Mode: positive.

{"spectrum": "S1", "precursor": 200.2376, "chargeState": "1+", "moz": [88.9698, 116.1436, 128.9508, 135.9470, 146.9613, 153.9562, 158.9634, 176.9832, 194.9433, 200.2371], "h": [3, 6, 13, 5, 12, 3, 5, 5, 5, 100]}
Reads as inorganic or metal-containing ion. Estimated probability 0.80. Retention time: 147 s.

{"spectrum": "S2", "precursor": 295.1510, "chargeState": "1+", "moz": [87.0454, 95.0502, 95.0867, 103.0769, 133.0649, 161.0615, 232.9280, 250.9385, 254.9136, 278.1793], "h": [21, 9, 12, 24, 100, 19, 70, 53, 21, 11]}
By mass alone: 95.0867 C7H11+, 95.0502 C6H7O+. Retention time: 155 s.

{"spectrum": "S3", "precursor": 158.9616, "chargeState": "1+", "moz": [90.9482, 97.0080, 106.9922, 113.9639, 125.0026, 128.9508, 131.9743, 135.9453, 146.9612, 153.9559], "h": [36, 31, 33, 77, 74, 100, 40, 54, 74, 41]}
Reads as inorganic or metal-containing ion. Estimated probability 0.80. Retention time: 160 s.

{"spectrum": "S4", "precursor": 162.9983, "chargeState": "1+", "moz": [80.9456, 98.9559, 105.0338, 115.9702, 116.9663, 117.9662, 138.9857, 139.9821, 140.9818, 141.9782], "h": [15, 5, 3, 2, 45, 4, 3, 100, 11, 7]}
Reads as inorganic or metal-containing ion. Estimated probability 0.80. Retention time: 151 s.

{"spectrum": "S5", "precursor": 229.1434, "chargeState": "1+", "moz": [81.0705, 84.9602, 95.0859, 109.1014, 110.1048, 119.0856, 149.0121, 167.1066, 173.1172, 229.1431], "h": [15, 12, 19, 100, 13, 12, 33, 30, 34, 63], "ion": ["C6H9+", "", "C7H11+", "C8H13+", "", "C9H11+", "", "C10H15O2+", "C9H17O3+", "C12H21O4+ precursor"]}
Ion formula probably C12H21O4+. Estimated probability 0.81. Retention time: 156 s.
Structure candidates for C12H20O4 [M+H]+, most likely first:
COC(=O)C1CCC(C)(C(=O)OC)C1(C)C: 0.15
dimethyl 1,2-dimethylcyclohexane-1,4-dicarboxylate, COC(=O)C1CCC(C)(C(=O)OC)C(C)C1: 0.03
other: 0.82

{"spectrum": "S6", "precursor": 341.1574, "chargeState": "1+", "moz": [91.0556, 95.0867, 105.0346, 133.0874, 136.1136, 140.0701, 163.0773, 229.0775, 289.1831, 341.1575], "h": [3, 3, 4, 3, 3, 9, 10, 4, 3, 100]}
Ion formula probably C15H26NaO7+. This spectrum alone may not be enough to confirm it. Retention time: 155 s.

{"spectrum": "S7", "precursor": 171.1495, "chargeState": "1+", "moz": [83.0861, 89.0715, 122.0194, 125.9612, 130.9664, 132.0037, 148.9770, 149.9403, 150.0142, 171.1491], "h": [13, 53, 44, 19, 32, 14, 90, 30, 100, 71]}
Ion formula probably C9H19N2O+. This spectrum alone may not be enough to confirm it. Some main peaks are unassigned, so the spectrum may be mixed. Retention time: 147 s.

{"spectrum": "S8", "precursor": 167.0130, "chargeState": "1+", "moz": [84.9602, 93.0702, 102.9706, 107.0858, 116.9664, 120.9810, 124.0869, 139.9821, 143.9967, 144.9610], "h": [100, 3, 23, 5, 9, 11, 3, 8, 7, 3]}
Reads as inorganic or metal-containing ion. Estimated probability 0.80. Retention time: 146 s.

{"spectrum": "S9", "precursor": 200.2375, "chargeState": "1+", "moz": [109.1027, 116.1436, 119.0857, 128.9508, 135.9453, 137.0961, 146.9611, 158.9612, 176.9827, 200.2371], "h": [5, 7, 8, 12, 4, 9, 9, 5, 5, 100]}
Reads as inorganic or metal-containing ion. This scan alone may not settle the call. Estimated probability 0.78. Retention time: 153 s.

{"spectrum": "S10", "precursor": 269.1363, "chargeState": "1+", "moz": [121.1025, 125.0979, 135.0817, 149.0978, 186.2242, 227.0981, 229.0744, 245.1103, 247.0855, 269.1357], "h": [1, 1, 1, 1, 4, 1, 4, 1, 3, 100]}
Unknown. Retention time: 161 s.

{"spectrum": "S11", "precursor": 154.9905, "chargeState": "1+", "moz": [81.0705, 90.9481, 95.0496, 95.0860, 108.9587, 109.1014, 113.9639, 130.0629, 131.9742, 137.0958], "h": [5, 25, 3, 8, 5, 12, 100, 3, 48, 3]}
Probably not a sample metabolite as such: iron adduct ion, FeC4H7N2O+. Estimated probability 0.92. Retention time: 150 s.

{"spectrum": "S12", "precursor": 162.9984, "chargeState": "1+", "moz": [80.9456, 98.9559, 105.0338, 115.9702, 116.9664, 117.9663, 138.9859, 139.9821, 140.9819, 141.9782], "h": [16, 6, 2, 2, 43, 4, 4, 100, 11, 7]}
Reads as inorganic or metal-containing ion. Estimated probability 0.80. Retention time: 145 s.

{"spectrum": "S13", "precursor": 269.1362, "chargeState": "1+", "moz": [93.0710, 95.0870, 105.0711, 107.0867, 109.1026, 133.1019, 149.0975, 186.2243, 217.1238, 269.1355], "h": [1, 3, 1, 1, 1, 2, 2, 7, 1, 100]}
By mass alone: 107.0867 C8H11+, 105.0711 C8H9+, 93.0710 C7H9+. Retention time: 155 s.

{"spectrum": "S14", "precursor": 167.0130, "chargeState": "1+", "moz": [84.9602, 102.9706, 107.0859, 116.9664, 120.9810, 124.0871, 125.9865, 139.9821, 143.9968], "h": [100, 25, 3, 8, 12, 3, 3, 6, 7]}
Reads as inorganic or metal-containing ion. Estimated probability 0.80. Retention time: 153 s.

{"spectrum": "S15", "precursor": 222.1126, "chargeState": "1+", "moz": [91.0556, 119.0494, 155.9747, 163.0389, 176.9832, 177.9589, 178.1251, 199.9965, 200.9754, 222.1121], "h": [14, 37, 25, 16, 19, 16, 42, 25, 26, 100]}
The ion is C12H16NO3+. Retention time: 151 s.

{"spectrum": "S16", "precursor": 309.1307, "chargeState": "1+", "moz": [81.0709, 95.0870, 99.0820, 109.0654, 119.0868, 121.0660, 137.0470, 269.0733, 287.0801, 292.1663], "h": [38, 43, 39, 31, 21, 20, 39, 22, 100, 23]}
By mass alone: 121.0660 C8H9O+, 119.0868 C9H11+, 109.0654 C7H9O+, 81.0709 C6H9+. Retention time: 156 s.

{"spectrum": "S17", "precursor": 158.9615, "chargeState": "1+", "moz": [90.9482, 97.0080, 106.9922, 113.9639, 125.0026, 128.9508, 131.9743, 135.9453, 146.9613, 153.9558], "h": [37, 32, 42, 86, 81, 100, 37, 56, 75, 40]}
Reads as inorganic or metal-containing ion. Estimated probability 0.80. Retention time: 151 s.

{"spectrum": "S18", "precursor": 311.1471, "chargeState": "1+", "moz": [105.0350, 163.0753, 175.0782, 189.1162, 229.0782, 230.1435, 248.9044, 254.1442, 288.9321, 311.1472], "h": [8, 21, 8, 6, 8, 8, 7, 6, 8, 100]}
No confident match or formula. Retention time: 150 s.

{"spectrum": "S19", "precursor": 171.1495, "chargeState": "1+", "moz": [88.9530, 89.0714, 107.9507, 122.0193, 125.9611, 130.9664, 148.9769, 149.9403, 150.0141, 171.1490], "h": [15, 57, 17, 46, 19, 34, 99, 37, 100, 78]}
Ion formula probably C9H19N2O+. This spectrum alone may not be enough to confirm it. Some main peaks are unassigned, so the spectrum may be mixed. Retention time: 154 s.

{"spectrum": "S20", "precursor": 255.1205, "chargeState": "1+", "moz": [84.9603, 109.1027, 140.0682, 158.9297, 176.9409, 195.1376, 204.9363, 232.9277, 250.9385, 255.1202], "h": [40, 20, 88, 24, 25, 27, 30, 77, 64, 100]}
The ion is C11H20NaO5+. Another ion of the same compound would help confirm this. Some main peaks are unassigned, so the spectrum may be mixed. Retention time: 159 s.

{"spectrum": "S21", "precursor": 344.2437, "chargeState": "1+", "moz": [95.0860, 109.1016, 142.1226, 170.1171, 174.1149, 184.1331, 188.1280, 202.1443, 293.2107, 344.2433], "h": [100, 44, 46, 69, 82, 64, 55, 51, 50, 50], "ion": ["C7H11+", "C8H13+", "C8H16NO+", "C9H16NO2+", "", "C10H18NO2+", "C9H18NO3+", "C10H20NO3+", "", "C18H34NO5+ precursor"]}
Ion formula probably C18H34NO5+. Estimated probability 0.79. Retention time: 153 s.

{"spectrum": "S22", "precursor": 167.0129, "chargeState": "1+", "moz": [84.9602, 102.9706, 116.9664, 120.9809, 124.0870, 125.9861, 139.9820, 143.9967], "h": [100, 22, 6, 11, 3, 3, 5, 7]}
Reads as inorganic or metal-containing ion. Estimated probability 0.80. Retention time: 159 s.

{"spectrum": "S23", "precursor": 316.2116, "chargeState": "1+", "moz": [135.0821, 149.0612, 150.0654, 196.1360, 252.1955, 253.2030, 261.0419, 270.2060, 271.2093, 316.2120], "h": [4, 4, 4, 4, 34, 6, 20, 100, 20, 31], "ion": ["", "", "", "", "C15H26NO2+", "", "", "C15H28NO3+", "", "C16H30NO5+ precursor"]}
C16H30NO5+; most likely C16H29NO5 as [M+H]+. No structure assigned. Likely class: Carboxylic acids and derivatives. Estimated probability 0.88. Retention time: 158 s.

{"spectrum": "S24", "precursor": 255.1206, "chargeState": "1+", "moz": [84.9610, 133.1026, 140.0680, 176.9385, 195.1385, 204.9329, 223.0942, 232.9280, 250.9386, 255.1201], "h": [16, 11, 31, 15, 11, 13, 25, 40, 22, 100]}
Mass differences fit CH4O to 223.0942. Retention time: 153 s.

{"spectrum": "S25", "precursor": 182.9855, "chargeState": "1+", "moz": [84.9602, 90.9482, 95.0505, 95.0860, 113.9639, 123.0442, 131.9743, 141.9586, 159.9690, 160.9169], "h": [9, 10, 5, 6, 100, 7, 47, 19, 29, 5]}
Reads as inorganic or metal-containing ion. This scan alone may not settle the call. Estimated probability 0.78. Retention time: 147 s.

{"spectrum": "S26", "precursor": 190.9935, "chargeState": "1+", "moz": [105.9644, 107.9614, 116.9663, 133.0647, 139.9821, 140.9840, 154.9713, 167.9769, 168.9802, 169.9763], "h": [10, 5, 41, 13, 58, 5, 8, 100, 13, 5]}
Reads as inorganic or metal-containing ion. Estimated probability 0.80. Retention time: 154 s.

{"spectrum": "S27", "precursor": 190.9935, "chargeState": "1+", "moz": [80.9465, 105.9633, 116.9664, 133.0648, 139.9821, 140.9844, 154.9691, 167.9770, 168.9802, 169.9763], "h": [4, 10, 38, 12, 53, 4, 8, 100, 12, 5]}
Reads as inorganic or metal-containing ion. Estimated probability 0.80. Retention time: 149 s.

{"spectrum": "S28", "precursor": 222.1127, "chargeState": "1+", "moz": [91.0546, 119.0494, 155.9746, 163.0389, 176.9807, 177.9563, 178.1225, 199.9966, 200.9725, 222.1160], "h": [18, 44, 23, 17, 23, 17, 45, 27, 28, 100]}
Mass differences fit CO2 to 178.1225, C3H9N to 163.0389. By mass alone: 91.0546 C7H7+. Retention time: 145 s.

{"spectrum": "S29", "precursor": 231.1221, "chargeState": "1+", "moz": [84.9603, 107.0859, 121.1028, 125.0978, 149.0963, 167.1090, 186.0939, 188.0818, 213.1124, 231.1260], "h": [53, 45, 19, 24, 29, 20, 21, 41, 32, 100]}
Mass differences fit H2O to 213.1124. By mass alone: 107.0859 C8H11+. Retention time: 147 s.

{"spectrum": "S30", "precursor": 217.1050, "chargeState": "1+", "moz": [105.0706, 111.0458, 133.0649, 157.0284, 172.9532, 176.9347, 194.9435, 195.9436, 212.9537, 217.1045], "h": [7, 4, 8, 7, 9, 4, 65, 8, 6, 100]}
Reads as inorganic or metal-containing ion. Estimated probability 0.80. Retention time: 149 s.

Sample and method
Species named by the depositors: Homo sapiens
Instrument: Q Exactive
Preparation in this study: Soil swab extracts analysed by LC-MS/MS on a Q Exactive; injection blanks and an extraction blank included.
Study design: Soil collected beneath the left hip of two human corpses in a forensic decomposition study was sampled at multiple time points after placement. The design follows soil metabolite changes over days of decomposition, including before and after rupture.
Run details: material: soil beneath corpse left hip; time: 14 days since placement; treatment: corpse decomposition; setting: pine forest; health: post rupture
Data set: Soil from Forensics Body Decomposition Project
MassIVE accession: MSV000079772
